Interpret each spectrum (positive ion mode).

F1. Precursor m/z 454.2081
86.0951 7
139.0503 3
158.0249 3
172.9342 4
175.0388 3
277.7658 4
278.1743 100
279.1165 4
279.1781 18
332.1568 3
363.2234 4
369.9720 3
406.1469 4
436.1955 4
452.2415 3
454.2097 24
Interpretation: Ion C22H32NO9+, likely [M+H]+ of C22H31NO9; structure open. This scan alone may not settle the call. (p = 0.86). Retention 241 s.
Structure candidates for C22H31NO9 [M+H]+, most likely first: O=C(O)C1OC(Oc2cc(CCCCC(=O)N3CCCCC3)ccc2O)C(O)C(O)C1O (in silico): 0.10; O=C(O)C1OC(Oc2ccc(CCCCC(=O)N3CCCCC3)cc2O)C(O)C(O)C1O (in silico): 0.08; none of these: 0.82

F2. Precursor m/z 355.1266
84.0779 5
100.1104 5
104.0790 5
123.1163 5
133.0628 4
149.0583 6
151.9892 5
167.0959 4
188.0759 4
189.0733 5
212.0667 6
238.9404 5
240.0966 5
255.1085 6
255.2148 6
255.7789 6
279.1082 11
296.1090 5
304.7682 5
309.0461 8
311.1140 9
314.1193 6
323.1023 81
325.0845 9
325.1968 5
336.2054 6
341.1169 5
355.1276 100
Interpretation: The ion is C17H20N2NaO5+. Another ion of the same compound would help confirm this. Retention 246 s.

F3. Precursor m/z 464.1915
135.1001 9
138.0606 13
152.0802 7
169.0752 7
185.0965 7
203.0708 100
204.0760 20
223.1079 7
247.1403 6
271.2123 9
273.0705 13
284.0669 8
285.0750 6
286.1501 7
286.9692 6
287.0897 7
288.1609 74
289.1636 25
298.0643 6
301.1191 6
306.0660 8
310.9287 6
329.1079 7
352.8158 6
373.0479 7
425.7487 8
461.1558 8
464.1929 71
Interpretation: Tentative composition C23H30NO9+. This scan alone may not settle the call. Retention 249 s.

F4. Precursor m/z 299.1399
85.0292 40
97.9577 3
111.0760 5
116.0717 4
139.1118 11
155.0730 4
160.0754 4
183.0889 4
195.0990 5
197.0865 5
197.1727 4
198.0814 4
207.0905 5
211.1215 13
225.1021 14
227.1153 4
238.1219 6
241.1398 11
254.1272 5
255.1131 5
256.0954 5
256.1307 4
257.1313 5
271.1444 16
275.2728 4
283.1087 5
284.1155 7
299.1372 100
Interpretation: Tentative composition C17H19N2O3+. This scan alone may not settle the call. (p = 0.87). Retention 251 s.
Structure candidates, most likely first: COC(=O)C1=C(C)NC(C)=C(C(=O)OC)C1c1ccccc1N as [M+H-H2O]+: 0.05; CCOC(=O)c1cc(=O)c2c([nH]1)c(C)cc1c(C)c(C)[nH]c12 as [M+H]+: 0.03; COC(=O)N1C(=O)C(=Cc2[nH]c(C)cc2C)C2=CCCC=C21 as [M+H]+: 0.03; none of these: 0.89

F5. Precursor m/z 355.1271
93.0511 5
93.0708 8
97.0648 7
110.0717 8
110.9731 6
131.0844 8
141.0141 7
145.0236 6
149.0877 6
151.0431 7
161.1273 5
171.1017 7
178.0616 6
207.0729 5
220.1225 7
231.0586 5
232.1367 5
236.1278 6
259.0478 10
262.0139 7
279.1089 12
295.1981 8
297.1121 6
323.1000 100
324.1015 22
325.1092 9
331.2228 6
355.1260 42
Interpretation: Tentative composition C17H20N2NaO5+. Another ion of the same compound would help confirm this. (p = 0.71). Retention 241 s.

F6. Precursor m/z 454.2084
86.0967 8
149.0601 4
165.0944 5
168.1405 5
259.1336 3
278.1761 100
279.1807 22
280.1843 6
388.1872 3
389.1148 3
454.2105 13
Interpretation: The ion is C22H32NO9+. Retention 248 s.

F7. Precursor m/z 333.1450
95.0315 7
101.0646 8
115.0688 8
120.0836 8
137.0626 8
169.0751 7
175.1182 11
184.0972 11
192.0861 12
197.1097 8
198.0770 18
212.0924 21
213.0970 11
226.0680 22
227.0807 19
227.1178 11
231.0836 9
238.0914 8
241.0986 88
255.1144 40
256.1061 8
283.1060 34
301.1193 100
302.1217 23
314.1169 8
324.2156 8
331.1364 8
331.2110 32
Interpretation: Tentative composition C17H21N2O5+. This scan alone may not settle the call. Retention 239 s.

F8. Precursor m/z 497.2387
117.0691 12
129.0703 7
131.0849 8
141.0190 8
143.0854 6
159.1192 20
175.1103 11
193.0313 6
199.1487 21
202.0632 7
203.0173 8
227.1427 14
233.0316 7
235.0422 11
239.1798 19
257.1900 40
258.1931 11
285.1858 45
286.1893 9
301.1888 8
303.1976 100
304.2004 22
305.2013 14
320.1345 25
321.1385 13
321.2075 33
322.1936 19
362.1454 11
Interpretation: The ion is C25H37O10+. This scan alone may not settle the call. Retention 243 s.

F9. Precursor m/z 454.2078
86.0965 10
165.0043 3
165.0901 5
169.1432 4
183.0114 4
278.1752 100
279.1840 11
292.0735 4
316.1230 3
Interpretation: Tentative composition C22H32NO9+. (p = 0.59). Retention 248 s.

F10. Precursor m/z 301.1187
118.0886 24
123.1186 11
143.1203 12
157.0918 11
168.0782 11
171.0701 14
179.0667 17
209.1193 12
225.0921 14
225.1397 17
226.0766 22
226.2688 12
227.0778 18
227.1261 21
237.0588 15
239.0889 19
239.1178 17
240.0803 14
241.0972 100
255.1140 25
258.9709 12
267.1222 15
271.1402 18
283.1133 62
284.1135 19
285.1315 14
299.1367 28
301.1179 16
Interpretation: Fragments: 241.0972 C14H13N2O2+, 239.1178 C15H15N2O+. Tentative composition C16H17N2O4+. Some main peaks are unassigned, so the spectrum may be mixed. Retention 243 s.

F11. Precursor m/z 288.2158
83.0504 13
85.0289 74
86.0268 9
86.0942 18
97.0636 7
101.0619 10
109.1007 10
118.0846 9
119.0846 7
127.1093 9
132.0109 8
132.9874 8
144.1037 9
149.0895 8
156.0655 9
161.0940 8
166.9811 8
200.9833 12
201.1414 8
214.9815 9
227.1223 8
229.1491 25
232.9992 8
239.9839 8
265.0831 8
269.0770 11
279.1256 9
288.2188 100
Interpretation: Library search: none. Formula: undetermined. Low-mass fragments fit 109.1007 C8H13+, 85.0289 C4H5O2+. Retention 239 s.

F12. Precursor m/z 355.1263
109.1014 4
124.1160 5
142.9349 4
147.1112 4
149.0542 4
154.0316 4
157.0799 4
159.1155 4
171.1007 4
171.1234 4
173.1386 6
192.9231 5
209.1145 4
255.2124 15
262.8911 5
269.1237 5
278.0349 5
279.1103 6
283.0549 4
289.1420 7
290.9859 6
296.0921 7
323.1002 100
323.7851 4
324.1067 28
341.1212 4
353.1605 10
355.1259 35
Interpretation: Tentative composition C17H20N2NaO5+. This scan alone may not settle the call. (p = 0.75). Retention 248 s.

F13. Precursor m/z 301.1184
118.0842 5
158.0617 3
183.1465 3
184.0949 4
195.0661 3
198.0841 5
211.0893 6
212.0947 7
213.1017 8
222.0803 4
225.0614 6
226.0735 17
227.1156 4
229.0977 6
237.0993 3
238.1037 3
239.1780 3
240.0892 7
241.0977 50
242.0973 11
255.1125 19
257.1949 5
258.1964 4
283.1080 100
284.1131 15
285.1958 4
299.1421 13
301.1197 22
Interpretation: Assigned ions: 283.1080 C16H15N2O3+, 241.0977 C14H13N2O2+. Ion C16H17N2O4+, likely [M+H]+ of C16H16N2O4; structure open. (p = 0.86). Retention 242 s.

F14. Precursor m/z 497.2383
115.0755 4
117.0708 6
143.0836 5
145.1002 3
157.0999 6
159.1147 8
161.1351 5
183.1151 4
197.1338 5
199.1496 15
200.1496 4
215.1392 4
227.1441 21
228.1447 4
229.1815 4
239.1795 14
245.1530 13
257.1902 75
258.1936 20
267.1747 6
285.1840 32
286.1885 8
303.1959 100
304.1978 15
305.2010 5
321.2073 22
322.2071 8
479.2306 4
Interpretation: Tentative composition C25H37O10+. This scan alone may not settle the call. (p = 0.84). Retention 241 s.

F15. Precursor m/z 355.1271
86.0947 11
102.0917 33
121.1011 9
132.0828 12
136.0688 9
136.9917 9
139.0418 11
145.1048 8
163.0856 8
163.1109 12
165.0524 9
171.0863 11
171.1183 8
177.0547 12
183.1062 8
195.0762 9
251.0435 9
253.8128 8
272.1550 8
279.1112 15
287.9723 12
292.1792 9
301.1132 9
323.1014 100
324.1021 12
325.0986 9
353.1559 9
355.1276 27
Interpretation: Tentative composition C17H20N2NaO5+. This scan alone may not settle the call. Retention 242 s.

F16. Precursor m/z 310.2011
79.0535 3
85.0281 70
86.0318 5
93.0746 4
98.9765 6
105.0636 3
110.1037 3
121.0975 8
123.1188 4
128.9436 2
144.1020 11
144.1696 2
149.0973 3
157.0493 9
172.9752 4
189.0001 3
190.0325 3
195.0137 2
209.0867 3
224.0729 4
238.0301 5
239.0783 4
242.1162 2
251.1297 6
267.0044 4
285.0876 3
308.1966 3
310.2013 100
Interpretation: Main product ions: 157.0493 C7H9O4+, 144.1020 C7H14NO2+, 85.0281 C4H5O2+, 79.0535 C6H7+. Ion C17H28NO4+, likely [M+H]+ of C17H27NO4; structure open. Class: Fatty Acyls. (p = 0.81). Retention 244 s.

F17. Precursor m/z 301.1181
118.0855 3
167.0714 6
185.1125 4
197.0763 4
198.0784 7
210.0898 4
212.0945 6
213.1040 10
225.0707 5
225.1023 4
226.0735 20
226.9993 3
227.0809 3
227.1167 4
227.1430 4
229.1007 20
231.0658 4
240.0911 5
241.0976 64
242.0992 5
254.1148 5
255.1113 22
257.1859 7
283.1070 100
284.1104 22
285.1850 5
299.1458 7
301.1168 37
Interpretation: The ion is C16H17N2O4+. This scan alone may not settle the call. (p = 0.92). Retention 241 s.

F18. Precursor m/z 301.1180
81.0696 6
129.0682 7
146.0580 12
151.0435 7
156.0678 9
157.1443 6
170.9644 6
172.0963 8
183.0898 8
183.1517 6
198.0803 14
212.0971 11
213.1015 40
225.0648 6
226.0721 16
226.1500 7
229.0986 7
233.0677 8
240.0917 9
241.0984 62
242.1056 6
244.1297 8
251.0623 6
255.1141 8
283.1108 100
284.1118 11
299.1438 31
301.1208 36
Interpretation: The ion is C16H17N2O4+. This scan alone may not settle the call. Retention 240 s.

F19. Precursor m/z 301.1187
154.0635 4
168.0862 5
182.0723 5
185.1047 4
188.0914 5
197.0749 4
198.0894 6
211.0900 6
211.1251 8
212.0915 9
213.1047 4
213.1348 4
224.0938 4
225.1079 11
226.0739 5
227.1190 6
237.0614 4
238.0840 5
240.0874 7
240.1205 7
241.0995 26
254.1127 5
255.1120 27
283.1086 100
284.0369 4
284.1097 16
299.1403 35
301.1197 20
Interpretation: The ion is C16H17N2O4+. This scan alone may not settle the call. Retention 248 s.

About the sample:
Organism: Homo sapiens
Acquired on: maXis 4G
Preparation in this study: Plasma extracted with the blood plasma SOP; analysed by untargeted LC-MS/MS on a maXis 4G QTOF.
Clinical group: healthy
Material: blood plasma
Study: Nobel twin study blood plasma
Keywords: blood, serum, twins, NAFLD, Cirrhosis
